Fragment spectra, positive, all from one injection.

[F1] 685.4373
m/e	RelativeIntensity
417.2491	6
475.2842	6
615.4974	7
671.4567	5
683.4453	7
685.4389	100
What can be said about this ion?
Tentative composition C42H63NaO4P+. This ion alone may not settle the call. It comes off at 11.9 min.

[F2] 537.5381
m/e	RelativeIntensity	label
281.2957	13	C18H37N2+
282.2797	100	C18H36NO+
283.2825	23
299.3077	24	C18H39N2O+
300.3091	5
537.5361	4	C34H69N2O2+ (precursor)
Best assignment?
Tentatively N-[2-(hexadecanoylamino)ethyl]hexadecanamide, CCCCCCCCCCCCCCCC(=O)NCCNC(=O)CCCCCCCCCCCCCCC or a related isomer (C34H68N2O2, [M+H]+). It comes off at 12.0 min.
Chance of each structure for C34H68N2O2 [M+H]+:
- N-[2-(hexadecanoylamino)ethyl]hexadecanamide, CCCCCCCCCCCCCCCC(=O)NCCNC(=O)CCCCCCCCCCCCCCC, p=0.68
- other, p=0.32

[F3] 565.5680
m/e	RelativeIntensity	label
135.0018	4
226.9506	4
281.2939	19	C18H37N2+
282.2793	99	C18H36NO+
283.2827	17
299.3049	21	C18H39N2O+
300.3104	9
309.3256	25	C20H41N2+
310.3109	100	C20H40NO+
311.3167	23
327.3353	25	C20H43N2O+
328.3392	6
563.3809	6
565.5628	12	C36H73N2O2+ (precursor)
Identity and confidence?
Tentatively N-[2-(hexadecanoylamino)ethyl]octadecanamide, CCCCCCCCCCCCCCCCCC(=O)NCCNC(=O)CCCCCCCCCCCCCCC or a related isomer (C36H72N2O2, [M+H]+). It comes off at 13.1 min.
Chance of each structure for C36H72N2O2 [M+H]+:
- N-[2-(hexadecanoylamino)ethyl]octadecanamide, CCCCCCCCCCCCCCCCCC(=O)NCCNC(=O)CCCCCCCCCCCCCCC, p=0.64
- other, p=0.36

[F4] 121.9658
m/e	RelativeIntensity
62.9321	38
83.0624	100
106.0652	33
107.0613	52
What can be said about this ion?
Likely inorganic or metal-containing ion. This scan alone may not settle the call. It comes off at 13.2 min.

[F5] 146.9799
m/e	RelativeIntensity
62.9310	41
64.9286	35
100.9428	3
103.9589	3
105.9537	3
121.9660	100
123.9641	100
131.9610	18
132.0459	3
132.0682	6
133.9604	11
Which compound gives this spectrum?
Likely inorganic or metal-containing ion. It comes off at 13.2 min.

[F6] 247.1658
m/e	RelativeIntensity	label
107.0603	5	C6H7N2+
124.0867	100	C6H10N3+
125.0900	6
148.0863	29	C8H10N3+
165.1129	11	C8H13N4+
189.1116	3
Annotation?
Tentative composition C12H19N6+. It comes off at 13.2 min.

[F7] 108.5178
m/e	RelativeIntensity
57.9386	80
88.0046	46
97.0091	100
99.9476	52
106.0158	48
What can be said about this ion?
Likely inorganic or metal-containing ion. This scan alone may not settle the call. It comes off at 13.2 min.

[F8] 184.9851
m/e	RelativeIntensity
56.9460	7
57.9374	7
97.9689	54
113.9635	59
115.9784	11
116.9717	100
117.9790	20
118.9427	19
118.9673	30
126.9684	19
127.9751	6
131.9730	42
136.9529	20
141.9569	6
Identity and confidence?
Likely inorganic or metal-containing ion. This scan alone may not settle the call. It comes off at 13.3 min.

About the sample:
Source given for the study: food metagenome
Acquired on: maXis
This injection: method: C18 reverse phase UHPLC, ESI positive, Bruker maXis impact HD; setting: solid material, frozen; extract: ethanol-water (19:1); material: Pork_bacon_smoked_or_cured_cooked
Study: GFOP - Food - Beverage - Data set 1
Keywords: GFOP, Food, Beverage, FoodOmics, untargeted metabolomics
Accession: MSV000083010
